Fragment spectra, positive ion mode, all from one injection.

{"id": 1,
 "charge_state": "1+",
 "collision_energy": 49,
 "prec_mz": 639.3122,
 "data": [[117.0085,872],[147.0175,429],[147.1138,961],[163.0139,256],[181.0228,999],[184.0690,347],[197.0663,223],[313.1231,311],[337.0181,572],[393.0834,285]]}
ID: Not annotated. Retention 9.6 min.

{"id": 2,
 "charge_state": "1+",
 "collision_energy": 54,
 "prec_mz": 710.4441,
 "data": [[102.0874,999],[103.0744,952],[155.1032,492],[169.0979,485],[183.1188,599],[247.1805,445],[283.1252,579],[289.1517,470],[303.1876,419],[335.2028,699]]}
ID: Not annotated. Retention 8.1 min.

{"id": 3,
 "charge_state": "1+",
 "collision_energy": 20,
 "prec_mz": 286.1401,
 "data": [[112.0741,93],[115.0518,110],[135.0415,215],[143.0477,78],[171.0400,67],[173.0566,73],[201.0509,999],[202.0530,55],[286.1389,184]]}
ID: The ion is C17H20NO3+. This scan alone may not settle the call. Much of the strong signal is not assigned to this ion. Retention 8.3 min.

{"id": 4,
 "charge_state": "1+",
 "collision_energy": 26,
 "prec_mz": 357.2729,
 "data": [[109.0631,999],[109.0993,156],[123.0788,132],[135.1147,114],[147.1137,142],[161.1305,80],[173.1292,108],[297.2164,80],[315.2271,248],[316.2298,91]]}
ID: Ranked ion formulas (unconfirmed): C19H37N2O4+ 0.23. Neutral losses: C3H6 to 315.2271. Low-mass fragments fit 161.1305 C12H17+. Retention 8.0 min.

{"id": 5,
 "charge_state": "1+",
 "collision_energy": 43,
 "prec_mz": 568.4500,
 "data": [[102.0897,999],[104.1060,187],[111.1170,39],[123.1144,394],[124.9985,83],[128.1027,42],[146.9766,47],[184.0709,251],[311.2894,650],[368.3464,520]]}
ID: The ion is C33H62NO6+. This scan alone may not settle the call. Retention 9.9 min.

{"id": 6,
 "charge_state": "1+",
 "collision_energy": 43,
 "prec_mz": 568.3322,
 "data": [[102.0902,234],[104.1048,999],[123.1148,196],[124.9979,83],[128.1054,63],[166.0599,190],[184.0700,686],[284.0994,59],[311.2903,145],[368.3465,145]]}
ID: Ion formula probably C30H51NO7P+. This scan alone may not settle the call. Retention 9.8 min.

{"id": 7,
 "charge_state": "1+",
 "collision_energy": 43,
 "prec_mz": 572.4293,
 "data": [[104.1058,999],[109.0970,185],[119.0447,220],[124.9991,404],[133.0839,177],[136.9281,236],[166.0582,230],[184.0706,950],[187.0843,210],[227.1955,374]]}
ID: Low-mass fragments fit 104.1058 C5H14NO+. Retention 8.5 min.

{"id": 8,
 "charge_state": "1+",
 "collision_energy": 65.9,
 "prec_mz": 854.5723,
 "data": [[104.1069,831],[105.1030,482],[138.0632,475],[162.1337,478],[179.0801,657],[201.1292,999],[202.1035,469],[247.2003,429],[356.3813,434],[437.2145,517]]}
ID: Low-mass fragments fit 104.1069 C5H14NO+. Retention 9.6 min.

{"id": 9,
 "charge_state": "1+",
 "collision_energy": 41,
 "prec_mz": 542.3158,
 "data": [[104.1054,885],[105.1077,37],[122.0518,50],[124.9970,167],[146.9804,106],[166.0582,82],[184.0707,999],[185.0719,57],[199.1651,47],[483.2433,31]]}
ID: Ion formula probably C26H50NNaO7P+. Likely class: Glycerophospholipids. This scan alone may not settle the call. Estimated probability 0.89. Retention 8.2 min.
Annotated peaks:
- 104.1054 C5H14NO+
- 146.9804 C2H5NaO4P+

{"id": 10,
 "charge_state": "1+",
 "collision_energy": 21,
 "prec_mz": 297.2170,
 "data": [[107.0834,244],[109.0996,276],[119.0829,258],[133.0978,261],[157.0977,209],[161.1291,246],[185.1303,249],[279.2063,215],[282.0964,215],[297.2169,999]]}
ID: Ion formula probably C19H30NaO+. Estimated probability 0.53. Retention 8.1 min.
Annotated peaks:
- 109.0996 C8H13+
- 185.1303 C14H17+
- 297.2169 C19H30NaO+ precursor

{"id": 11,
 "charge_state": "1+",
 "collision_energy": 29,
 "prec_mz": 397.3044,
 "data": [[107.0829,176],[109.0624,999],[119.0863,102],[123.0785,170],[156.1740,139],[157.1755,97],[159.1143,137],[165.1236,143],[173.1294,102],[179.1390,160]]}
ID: Ranked ion formulas (unconfirmed): C25H42NaO2+ 0.21. Low-mass fragments fit 156.1740 C10H22N+. Retention 9.3 min.

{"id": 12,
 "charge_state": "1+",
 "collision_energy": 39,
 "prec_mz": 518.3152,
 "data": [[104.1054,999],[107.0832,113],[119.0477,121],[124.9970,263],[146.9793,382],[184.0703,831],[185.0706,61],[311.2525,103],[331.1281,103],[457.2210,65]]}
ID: Low-mass fragments fit 104.1054 C5H14NO+. Retention 8.1 min.

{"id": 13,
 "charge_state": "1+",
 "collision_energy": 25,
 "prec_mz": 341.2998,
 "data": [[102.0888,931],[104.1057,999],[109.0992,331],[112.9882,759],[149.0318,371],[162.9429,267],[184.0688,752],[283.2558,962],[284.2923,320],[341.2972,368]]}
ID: Low-mass fragments fit 104.1057 C5H14NO+. Retention 9.8 min.

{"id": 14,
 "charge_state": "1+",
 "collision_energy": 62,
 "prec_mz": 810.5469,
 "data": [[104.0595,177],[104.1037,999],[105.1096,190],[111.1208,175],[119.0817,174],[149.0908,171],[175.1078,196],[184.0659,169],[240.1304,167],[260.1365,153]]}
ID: Low-mass fragments fit 149.0908 C5H13N2O3+. Retention 9.5 min.

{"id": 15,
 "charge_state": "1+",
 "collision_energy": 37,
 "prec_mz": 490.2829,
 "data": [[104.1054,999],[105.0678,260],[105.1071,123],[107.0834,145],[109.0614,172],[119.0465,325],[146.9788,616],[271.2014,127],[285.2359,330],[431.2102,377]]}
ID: Neutral losses: C3H9N to 431.2102. Low-mass fragments fit 104.1054 C5H14NO+. Retention 8.0 min.

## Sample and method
Organism or sample type: Homo sapiens
MS platform: Agilent 6550 QTOF
This injection: method: RPLC positive mode; clinical group: unexplained infertility; material: follicular fluid; sample source: Follicular fluid; fertility status: UI
Dataset: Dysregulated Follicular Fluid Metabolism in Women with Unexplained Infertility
